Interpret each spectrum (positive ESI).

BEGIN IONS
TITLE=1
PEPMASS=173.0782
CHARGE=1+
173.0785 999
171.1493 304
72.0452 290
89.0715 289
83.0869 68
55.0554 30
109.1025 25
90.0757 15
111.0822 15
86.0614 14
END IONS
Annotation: Composition C6H14NaO4+; not identified further. Another ion of the same compound would help confirm this. RT = 9.7 min

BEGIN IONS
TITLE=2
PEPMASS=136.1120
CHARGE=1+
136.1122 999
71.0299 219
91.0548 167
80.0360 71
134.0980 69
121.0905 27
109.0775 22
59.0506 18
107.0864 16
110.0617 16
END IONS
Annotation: Composition C9H14N+; not identified further. RT = 9.7 min

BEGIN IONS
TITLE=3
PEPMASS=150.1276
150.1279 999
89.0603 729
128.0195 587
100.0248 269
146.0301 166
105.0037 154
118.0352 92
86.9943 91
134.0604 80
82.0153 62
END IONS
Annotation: Ion formula probably C10H16N+. This spectrum alone may not be enough to confirm it. Much of the strong signal is not assigned to this ion. RT = 9.7 min

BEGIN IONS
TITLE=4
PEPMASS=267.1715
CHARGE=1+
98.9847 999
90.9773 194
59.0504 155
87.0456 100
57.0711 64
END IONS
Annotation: C12H28O4P+; most likely C12H27O4P as [M+H]+. No structure assigned. Class: Organic phosphoric acids and derivatives. A better scan would help confirm this. RT = 9.7 min.
Chance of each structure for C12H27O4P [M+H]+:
- Tributyl phosphate, CCCCOP(=O)(OCCCC)OCCCC (0.19)
- Triisobutyl phosphate, CC(C)COP(=O)(OCC(C)C)OCC(C)C (0.07)
- something else (0.74)
Fragment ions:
- 98.9847: H4O4P+

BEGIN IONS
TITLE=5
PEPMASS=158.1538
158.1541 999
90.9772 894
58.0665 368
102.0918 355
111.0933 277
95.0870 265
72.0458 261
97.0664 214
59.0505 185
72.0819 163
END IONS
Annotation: Composition C9H20NO+; not identified further. A better scan would help confirm this. RT = 9.7 min

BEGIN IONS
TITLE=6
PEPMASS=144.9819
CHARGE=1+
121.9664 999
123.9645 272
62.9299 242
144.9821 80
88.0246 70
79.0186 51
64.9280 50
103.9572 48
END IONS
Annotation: Likely inorganic or metal-containing ion. RT = 9.7 min

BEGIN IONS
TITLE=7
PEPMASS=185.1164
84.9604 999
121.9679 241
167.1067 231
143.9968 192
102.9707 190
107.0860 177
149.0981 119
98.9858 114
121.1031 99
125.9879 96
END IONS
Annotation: Ion formula probably C10H17O3+. This spectrum alone may not be enough to confirm it. Much of the strong signal is not assigned to this ion. RT = 9.7 min

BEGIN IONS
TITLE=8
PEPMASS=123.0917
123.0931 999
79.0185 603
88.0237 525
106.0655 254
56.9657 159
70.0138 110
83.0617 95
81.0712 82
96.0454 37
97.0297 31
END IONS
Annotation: Ion formula probably C7H11N2+. This spectrum alone may not be enough to confirm it. RT = 9.7 min

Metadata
Organism listed for the study: Law enforcement seizures, Powder
Study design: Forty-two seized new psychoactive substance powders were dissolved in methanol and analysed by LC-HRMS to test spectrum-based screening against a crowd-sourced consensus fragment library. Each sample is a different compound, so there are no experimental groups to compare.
Extract: methanol
Material: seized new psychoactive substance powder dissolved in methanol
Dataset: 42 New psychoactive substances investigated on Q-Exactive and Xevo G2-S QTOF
